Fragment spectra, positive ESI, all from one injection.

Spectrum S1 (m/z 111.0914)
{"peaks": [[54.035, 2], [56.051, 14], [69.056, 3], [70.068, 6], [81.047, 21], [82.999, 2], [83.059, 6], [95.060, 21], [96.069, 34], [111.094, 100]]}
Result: Fragments with one fitting formula: 95.060 C5H7N2+, 54.035 C3H4N+. No formula scored well. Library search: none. RT 1.3 min.

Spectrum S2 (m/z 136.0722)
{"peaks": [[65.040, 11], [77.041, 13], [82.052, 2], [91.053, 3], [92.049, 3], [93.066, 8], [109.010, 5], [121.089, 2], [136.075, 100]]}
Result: Fragments with one fitting formula: 92.049 C6H6N+. No formula scored well. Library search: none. RT 0.5 min.

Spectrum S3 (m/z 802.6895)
{"peaks": [[161.132, 4, "C12H17+"], [501.392, 24, "C32H53O4+"], [529.420, 23], [579.532, 76, "C37H71O4+"], [802.687, 100, "C50H92NO6+ (precursor)"]]}
Result: Ion formula probably C50H92NO6+. RT 9.9 min.

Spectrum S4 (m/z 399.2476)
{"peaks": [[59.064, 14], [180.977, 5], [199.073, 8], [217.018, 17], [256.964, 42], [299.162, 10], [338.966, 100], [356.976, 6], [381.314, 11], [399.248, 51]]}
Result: Ion formula probably C18H40O7P+. Much of the strong signal is not assigned to this ion. RT 17.0 min.

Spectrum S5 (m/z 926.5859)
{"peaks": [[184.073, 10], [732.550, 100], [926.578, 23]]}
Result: Ion formula probably C51H86NNaO10P+. Another ion of the same compound would help confirm this. Confidence 0.55. RT 6.2 min.

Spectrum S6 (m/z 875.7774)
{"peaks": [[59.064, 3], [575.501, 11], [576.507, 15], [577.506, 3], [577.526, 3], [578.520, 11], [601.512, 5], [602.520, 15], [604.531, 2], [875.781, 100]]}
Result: No formula scored well. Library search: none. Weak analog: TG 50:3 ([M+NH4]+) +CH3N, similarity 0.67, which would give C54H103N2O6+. RT 16.2 min.

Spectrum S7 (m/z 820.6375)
{"peaks": [[161.133, 4, "C12H17+"], [269.225, 2, "C20H29+"], [287.238, 2, "C20H31O+"], [311.257, 3, "C19H35O3+"], [499.376, 25, "C32H51O4+"], [525.391, 2, "C34H53O4+"], [549.393, 4, "C36H53O4+"], [597.485, 26, "C39H65O4+"], [803.617, 5, "C52H83O6+ (loss of NH3)"], [820.640, 100, "C52H86NO6+ (precursor)"]]}
Result: Ion formula probably C52H86NO6+. Confidence 0.61. RT 9.0 min.

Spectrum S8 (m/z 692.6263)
{"peaks": [[259.246, 3], [369.352, 100, "C27H45+"], [370.354, 12], [371.359, 8], [675.585, 4], [692.627, 30, "C47H82NO2+ (precursor)"]]}
Result: Tentatively the lipid CE 20:3 (C47H78O2, [M+NH4]+). Confidence 0.62. RT 11.1 min.

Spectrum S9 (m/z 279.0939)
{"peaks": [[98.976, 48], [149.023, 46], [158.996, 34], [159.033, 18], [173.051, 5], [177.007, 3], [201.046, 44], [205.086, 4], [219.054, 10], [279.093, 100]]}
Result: The ion is C18H16OP+. Much of the strong signal is not assigned to this ion. RT 13.9 min.

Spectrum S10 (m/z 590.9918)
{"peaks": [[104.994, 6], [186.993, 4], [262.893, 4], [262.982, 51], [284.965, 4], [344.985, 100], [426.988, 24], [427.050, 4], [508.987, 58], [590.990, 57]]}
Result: Likely inorganic or metal-containing ion. Confidence 0.80. RT 0.4 min.

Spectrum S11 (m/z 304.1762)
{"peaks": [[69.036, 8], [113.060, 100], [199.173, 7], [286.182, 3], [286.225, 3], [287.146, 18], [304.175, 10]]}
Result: Formula candidates: C14H26NO6+ (score 0.34, explains 42%). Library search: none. RT 9.1 min.

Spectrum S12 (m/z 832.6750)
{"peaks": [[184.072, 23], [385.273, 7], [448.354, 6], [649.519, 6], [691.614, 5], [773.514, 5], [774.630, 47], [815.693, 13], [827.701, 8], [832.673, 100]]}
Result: Ion formula probably C47H95NO8P+. RT 8.3 min.

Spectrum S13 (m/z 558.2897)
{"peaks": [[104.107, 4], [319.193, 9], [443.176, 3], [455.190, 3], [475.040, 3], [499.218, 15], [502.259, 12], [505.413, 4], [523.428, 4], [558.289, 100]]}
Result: Neutral losses: C3H9N to 499.218. Fragments with one fitting formula: 104.107 C5H14NO+. Possible markers: 104.107 (choline). No formula scored well. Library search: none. RT 1.4 min.

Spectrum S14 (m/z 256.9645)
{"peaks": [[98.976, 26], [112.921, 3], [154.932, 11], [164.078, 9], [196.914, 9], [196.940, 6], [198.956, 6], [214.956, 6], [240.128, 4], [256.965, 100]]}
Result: Likely inorganic or metal-containing ion. Confidence 0.80. RT 1.2 min.

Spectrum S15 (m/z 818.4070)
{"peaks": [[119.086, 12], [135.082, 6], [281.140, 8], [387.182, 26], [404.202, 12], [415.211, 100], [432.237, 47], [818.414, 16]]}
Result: Fragments with one fitting formula: 135.082 C9H11O+, 119.086 C9H11+. No formula scored well. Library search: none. RT 0.7 min.

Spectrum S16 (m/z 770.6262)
{"peaks": [[161.133, 6, "C12H17+"], [471.348, 3], [473.359, 15], [499.376, 21, "C32H51O4+"], [525.392, 20, "C34H53O4+"], [547.469, 91, "C35H63O4+"], [770.625, 100, "C48H84NO6+ (precursor)"]]}
Result: Ion formula probably C48H84NO6+. RT 9.0 min.

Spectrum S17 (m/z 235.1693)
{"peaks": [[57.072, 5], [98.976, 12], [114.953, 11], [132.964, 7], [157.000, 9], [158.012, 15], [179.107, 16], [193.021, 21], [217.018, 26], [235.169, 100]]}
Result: C15H23O2+; most likely C15H22O2 as [M+H]+. No structure assigned. RT 16.6 min.

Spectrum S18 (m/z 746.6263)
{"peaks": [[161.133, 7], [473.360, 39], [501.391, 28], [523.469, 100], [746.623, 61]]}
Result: Formula candidates: C46H84NO6+ (score 0.65, explains 100%). Under C46H84NO6+: fragments: 523.469 C33H63O4+, 501.391 C32H53O4+, 473.360 C30H49O4+, 161.133 C12H17+. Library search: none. RT 9.2 min.

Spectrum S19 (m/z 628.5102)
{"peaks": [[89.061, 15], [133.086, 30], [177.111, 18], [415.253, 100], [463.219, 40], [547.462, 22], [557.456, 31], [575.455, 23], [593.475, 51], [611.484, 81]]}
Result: Neutral losses: H2O + NH3 to 593.475. Fragments with one fitting formula: 89.061 C4H9O2+. No formula scored well. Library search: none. RT 1.9 min.

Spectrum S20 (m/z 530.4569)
{"peaks": [[167.072, 10, "C12H9N+•"], [336.222, 3], [364.264, 4], [413.341, 8, "C28H45O2+"], [431.349, 100, "C28H47O3+ (loss of C6H13N)"]]}
Result: C34H60NO3+; most likely C34H59NO3 as [M+H]+. No structure assigned. Confidence 0.85. RT 5.5 min.

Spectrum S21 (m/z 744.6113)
{"peaks": [[161.133, 6, "C12H17+"], [471.345, 17, "C30H47O4+"], [473.361, 11, "C30H49O4+"], [499.375, 11, "C32H51O4+"], [501.392, 12, "C32H53O4+"], [521.455, 93, "C33H61O4+"], [744.609, 100, "C46H82NO6+ (precursor)"]]}
Result: Ion formula probably C46H82NO6+. RT 8.9 min.

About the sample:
Species: Homo sapiens
Sample metadata: method: positive mode QTOF; clinical group: healthy control; material: fasted plasma
Project: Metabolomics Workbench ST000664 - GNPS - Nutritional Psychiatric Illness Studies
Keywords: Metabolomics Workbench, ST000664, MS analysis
